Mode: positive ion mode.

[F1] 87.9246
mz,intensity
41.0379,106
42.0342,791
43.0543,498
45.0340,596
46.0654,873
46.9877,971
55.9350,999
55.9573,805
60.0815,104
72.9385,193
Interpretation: Formula: undetermined. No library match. Retention 21.5 min.

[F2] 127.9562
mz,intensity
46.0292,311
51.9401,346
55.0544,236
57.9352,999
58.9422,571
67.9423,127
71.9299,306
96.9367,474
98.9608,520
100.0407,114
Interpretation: Reads as inorganic or metal-containing ion. Retention 21.5 min.

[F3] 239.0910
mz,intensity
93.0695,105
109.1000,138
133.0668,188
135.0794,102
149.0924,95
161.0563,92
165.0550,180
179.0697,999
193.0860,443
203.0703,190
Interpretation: C12H15O5+; most likely C12H14O5 as [M+H]+. No structure assigned. Retention 21.6 min.
Assigned peaks: 203.0703 C12H11O3+ (loss of 2 H2O) | 193.0860 C11H13O3+ (loss of CH2O2) | 179.0697 C10H11O3+ (loss of C2H4O2) | 165.0550 C9H9O3+ (loss of C3H6O2) | 135.0794 C9H11O+ | 109.1000 C8H13+ | 93.0695 C7H9+
Structure candidates for C12H14O5 [M+H]+, most likely first: 0.21 3-carboxy-4-methyl-5-propylene-2-furanpropanoic acid, CC=Cc1oc(CCC(=O)O)c(C(=O)O)c1C | 0.05 3,4-dimethyl-5-carboxyethyl-2-furanacrylic acid, Cc1c(C=CC(=O)O)oc(CCC(=O)O)c1C | 0.74 something else

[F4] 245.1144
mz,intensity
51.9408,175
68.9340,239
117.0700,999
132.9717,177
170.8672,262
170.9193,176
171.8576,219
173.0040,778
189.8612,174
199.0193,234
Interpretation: Composition C13H18NaO3+; not identified further. Another ion of the same compound would help confirm this. Some main peaks are unassigned, so the spectrum may be mixed. Retention 21.7 min.

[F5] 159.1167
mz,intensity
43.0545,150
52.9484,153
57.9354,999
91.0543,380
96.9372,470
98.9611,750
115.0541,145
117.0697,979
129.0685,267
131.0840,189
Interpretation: Ion formula probably C12H15+. Another ion of the same compound would help confirm this. Some main peaks are unassigned, so the spectrum may be mixed. Retention 21.7 min.

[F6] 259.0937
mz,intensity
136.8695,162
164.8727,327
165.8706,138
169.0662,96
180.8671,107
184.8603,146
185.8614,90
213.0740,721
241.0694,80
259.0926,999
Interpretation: Composition C13H16NaO4+; not identified further. Another ion of the same compound would help confirm this. Some main peaks are unassigned, so the spectrum may be mixed. Retention 21.8 min.

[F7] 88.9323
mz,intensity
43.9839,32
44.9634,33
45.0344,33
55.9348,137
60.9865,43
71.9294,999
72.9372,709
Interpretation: Reads as inorganic or metal-containing ion. Retention 21.8 min.

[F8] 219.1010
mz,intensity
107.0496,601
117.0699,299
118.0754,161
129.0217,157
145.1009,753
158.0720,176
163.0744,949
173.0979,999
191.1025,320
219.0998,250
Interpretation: Losses from the precursor: C2H2O3 to 145.1009. Low-mass fragments fit 145.1009 C11H13+, 117.0699 C9H9+. Formula: undetermined. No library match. Retention 21.9 min.

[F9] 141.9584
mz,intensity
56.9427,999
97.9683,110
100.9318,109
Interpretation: Reads as inorganic or metal-containing ion. Retention 21.9 min.

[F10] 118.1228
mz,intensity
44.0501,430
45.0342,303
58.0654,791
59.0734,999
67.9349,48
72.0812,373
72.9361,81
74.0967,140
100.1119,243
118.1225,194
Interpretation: Likely N,N-Diethylethanolamine, CCN(CC)CCO (C6H15NO, [M+H]+). Likely class: Organonitrogen compounds. Retention 21.9 min.
Assigned peaks: 118.1225 C6H16NO+ (precursor) | 100.1119 C6H14N+ (loss of H2O) | 74.0967 C4H12N+ (loss of C2H4O) | 72.0812 C4H10N+ (loss of C2H6O) | 58.0654 C3H8N+ (loss of C3H8O) | 45.0342 C2H5O+ (loss of C4H11N) | 44.0501 C2H6N+ (loss of C4H10O)
Structure candidates for C6H15NO [M+H]+, most likely first: 0.80 N,N-Diethylethanolamine, CCN(CC)CCO | 0.20 something else

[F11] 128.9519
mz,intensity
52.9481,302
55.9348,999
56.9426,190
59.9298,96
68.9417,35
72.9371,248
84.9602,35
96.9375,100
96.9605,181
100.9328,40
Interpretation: Reads as inorganic or metal-containing ion. Retention 22.0 min.

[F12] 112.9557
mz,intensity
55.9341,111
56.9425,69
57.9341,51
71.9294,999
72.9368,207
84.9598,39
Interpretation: Reads as inorganic or metal-containing ion. Retention 22.0 min.

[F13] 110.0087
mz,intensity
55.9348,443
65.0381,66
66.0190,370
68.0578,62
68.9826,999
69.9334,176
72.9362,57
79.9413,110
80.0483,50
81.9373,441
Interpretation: Reads as inorganic or metal-containing ion. Retention 22.0 min.

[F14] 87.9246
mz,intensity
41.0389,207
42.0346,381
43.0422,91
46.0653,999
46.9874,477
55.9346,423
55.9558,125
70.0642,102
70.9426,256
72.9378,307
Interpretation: Formula: undetermined. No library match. Retention 22.0 min.

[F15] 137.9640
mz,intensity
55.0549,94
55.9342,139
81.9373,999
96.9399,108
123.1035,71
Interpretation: Reads as inorganic or metal-containing ion. Retention 22.1 min.

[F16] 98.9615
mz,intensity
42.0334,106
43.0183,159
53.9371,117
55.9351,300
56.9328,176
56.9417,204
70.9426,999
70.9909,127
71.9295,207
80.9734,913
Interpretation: Reads as inorganic or metal-containing ion. Retention 22.2 min.

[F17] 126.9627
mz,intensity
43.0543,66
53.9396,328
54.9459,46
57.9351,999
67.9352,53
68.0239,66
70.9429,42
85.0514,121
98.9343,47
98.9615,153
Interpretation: Reads as inorganic or metal-containing ion. Retention 22.2 min.

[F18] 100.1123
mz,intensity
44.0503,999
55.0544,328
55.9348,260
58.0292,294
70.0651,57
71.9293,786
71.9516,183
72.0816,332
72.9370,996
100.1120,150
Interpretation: Composition C6H14N+; not identified further. May be an in-source fragment. Some main peaks are unassigned, so the spectrum may be mixed. Retention 22.3 min.

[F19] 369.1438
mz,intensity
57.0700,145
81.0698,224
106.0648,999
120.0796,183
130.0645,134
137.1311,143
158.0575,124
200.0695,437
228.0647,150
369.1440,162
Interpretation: C20H21N2O5+; most likely C20H20N2O5 as [M+H]+. No structure assigned. Retention 22.4 min.
Assigned peaks: 369.1440 C20H21N2O5+ (precursor) | 228.0647 C13H10NO3+ | 200.0695 C12H10NO2+ | 130.0645 C9H8N+ | 120.0796 C8H10N+ | 106.0648 C7H8N+ | 81.0698 C6H9+ | 57.0700 C4H9+
Structure candidates for C20H20N2O5 [M+H]+, most likely first: 0.23 COC(=O)CCc1ccc(NC2CC(=O)N(c3ccc(O)cc3)C2=O)cc1 | 0.03 CC(=O)Nc1ccc(CC(=O)OCC(=O)Nc2cccc(C(C)=O)c2)cc1 | 0.03 CC(=O)Nc1ccc(CC(=O)OCC(=O)c2ccc(NC(C)=O)cc2)cc1 | 0.71 something else

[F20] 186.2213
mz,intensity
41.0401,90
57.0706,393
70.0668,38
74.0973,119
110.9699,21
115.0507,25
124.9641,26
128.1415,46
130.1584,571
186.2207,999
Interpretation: Ion formula probably C12H28N+. The call may need more than this one scan. Retention 22.5 min.
Assigned peaks: 186.2207 C12H28N+ (precursor) | 130.1584 C8H20N+ (loss of C4H8) | 74.0973 C4H12N+ | 57.0706 C4H9+

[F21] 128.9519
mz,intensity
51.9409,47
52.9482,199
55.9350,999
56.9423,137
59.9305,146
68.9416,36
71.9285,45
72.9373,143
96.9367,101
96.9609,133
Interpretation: Reads as inorganic or metal-containing ion. Retention 22.5 min.

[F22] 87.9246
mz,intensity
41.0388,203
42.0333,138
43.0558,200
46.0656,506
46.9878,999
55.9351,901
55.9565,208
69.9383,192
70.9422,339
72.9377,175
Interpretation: Formula: undetermined. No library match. Retention 22.6 min.

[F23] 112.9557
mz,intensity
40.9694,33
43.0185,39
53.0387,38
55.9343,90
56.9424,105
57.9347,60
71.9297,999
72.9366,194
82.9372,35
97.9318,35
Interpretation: Reads as inorganic or metal-containing ion. Retention 22.6 min.

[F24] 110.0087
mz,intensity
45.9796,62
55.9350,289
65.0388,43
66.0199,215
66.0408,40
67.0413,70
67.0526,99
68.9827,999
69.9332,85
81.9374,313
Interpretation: Reads as inorganic or metal-containing ion. Retention 22.6 min.

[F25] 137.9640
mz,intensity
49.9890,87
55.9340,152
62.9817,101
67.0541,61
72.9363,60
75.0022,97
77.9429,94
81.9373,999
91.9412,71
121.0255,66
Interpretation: Reads as inorganic or metal-containing ion. Retention 22.7 min.

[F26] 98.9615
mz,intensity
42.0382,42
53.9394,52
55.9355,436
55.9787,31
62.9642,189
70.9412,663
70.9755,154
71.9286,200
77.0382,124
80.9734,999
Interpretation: Reads as inorganic or metal-containing ion. Retention 22.7 min.

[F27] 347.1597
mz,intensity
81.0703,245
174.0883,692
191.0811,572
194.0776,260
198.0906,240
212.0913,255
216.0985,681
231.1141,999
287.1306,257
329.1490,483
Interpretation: Ion formula probably C18H23N2O5+. Retention 22.7 min.
Assigned peaks: 329.1490 C18H21N2O4+ (loss of H2O) | 231.1141 C13H15N2O2+ | 212.0913 C10H14NO4+ | 198.0906 C13H12NO+ | 191.0811 C10H11N2O2+ | 81.0703 C6H9+

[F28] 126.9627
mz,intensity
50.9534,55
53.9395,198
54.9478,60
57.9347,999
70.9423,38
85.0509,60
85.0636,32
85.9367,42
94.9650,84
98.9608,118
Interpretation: Reads as inorganic or metal-containing ion. Retention 22.7 min.

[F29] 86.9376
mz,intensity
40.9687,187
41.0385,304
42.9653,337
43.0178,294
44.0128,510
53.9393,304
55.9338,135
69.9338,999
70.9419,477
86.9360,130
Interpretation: Formula: undetermined. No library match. Retention 22.8 min.

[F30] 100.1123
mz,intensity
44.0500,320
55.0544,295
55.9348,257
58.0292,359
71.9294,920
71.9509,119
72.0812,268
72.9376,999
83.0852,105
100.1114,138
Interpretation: C6H14N+; most likely C6H13N as [M+H]+. No structure assigned. Some main peaks are unassigned, so the spectrum may be mixed. Retention 22.8 min.

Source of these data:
Source: Homo sapiens
Instrument: 6545 Q-TOF LC/MS
Project: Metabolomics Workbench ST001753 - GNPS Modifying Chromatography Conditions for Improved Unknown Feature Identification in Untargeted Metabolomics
Keywords: GNPS
Accession: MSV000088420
